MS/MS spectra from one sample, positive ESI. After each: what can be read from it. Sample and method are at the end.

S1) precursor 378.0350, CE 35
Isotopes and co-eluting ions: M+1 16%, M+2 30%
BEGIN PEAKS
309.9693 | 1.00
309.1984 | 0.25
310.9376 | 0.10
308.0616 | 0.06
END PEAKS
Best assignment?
Reads as inorganic or metal-containing ion. This scan alone may not settle the call. (p = 0.78). Retention 43.5 min.

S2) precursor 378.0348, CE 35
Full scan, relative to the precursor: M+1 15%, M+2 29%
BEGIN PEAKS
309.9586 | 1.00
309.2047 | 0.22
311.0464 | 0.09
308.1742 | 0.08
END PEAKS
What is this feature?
Reads as inorganic or metal-containing ion. This scan alone may not settle the call. (p = 0.78). Retention 43.5 min.

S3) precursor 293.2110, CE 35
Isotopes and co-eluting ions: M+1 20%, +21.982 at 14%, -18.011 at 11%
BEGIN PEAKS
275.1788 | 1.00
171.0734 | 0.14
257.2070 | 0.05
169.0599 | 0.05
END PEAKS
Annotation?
Tentative composition C18H29O3+. This scan alone may not settle the call. Some main peaks are unassigned, so the spectrum may be mixed. Retention 43.5 min.

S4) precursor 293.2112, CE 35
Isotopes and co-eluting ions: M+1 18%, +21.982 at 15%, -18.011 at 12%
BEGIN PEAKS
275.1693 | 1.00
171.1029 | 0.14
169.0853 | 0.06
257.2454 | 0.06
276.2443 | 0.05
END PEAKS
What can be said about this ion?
Tentative composition C18H29O3+. This scan alone may not settle the call. Some main peaks are unassigned, so the spectrum may be mixed. Retention 43.6 min.

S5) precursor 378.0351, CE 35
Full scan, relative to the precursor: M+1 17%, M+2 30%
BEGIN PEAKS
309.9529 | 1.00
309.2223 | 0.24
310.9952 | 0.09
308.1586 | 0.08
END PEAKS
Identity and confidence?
Reads as inorganic or metal-containing ion. This scan alone may not settle the call. (p = 0.78). Retention 43.6 min.

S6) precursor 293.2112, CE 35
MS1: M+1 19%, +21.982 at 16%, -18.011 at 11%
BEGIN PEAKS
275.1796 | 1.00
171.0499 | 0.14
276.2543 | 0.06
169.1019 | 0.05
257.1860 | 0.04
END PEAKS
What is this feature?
Tentative composition C18H29O3+. This scan alone may not settle the call. Some main peaks are unassigned, so the spectrum may be mixed. Retention 43.6 min.

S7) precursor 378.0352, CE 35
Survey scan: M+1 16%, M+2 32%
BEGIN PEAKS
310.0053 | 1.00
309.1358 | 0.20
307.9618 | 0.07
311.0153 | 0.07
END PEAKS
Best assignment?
Reads as inorganic or metal-containing ion. This scan alone may not settle the call. (p = 0.78). Retention 43.6 min.

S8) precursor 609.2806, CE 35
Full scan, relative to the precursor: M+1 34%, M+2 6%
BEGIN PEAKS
449.2324 | 1.00
398.2567 | 0.93
448.2134 | 0.66 <C27H30NO5+>
397.2185 | 0.63
578.3238 | 0.34
195.0757 | 0.17 <C9H11N2O3+>
366.3132 | 0.14
437.1834 | 0.13
436.1567 | 0.10 <C21H26NO9+>
365.2495 | 0.09 <C25H33O2+>
369.3209 | 0.08
368.2336 | 0.08
577.4218 | 0.07
236.1054 | 0.07 <C16H14NO+>
196.1572 | 0.06
END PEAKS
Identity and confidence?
[M+H]+ of C33H40N2O9; best candidate, uncertain: Reserpine, COC(=O)C1C2CC3c4[nH]c5cc(OC)ccc5c4CCN3CC2CC(OC(=O)c2cc(OC)c(OC)c(OC)c2)C1OC. This scan alone may not settle the call. (p = 0.58). Retention 43.6 min.
Chance of each structure for C33H40N2O9 [M+H]+: Reserpine, COC(=O)C1C2CC3c4[nH]c5cc(OC)ccc5c4CCN3CC2CC(OC(=O)c2cc(OC)c(OC)c(OC)c2)C1OC: 58%; Methoserpidine, COC(=O)C1C2CC3c4[nH]c5ccc(OC)cc5c4CCN3CC2CC(OC(=O)c2cc(OC)c(OC)c(OC)c2)C1OC: 5%; not listed: 37%

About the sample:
Listed for the study as a whole: Jatropha curcas, blank sample
Mass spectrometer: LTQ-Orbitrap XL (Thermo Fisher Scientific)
Run details: isolate: KDRI2022_SE15_JC0003; organism: Jatropha curcas; dev stage: stage 3; tissue: fruit
Study: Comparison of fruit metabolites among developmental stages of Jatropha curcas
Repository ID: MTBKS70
